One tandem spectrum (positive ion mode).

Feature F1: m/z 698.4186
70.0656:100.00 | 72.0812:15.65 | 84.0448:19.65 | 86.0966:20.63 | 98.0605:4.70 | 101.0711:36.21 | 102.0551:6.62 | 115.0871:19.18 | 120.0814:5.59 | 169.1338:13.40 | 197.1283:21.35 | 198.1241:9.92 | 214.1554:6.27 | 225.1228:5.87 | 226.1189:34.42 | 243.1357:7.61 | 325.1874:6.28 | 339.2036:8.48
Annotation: By mass alone: 169.1338 C9H17N2O+, 120.0814 C8H10N+, 115.0871 C5H11N2O+, 102.0551 C4H8NO2+, 101.0711 C4H9N2O+, 86.0966 C5H12N+, 84.0448 C4H6NO+, 72.0812 C4H10N+, 70.0656 C4H8N+. RT = 5.3 min

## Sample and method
Source: Roseburia hominis
Acquired on: Q Exactive
Preparation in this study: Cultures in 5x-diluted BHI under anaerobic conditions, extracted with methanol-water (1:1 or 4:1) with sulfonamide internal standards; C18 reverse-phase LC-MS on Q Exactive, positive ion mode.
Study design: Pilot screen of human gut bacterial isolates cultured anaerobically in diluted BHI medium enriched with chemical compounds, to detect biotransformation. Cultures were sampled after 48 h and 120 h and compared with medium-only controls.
Sample: medium: diluted BHI (5x) with added chemical compounds; extract: methanol-water (1:1); time: 120 h; method: C18 reverse phase, positive mode, Q Exactive; setting: anaerobic culture
Title: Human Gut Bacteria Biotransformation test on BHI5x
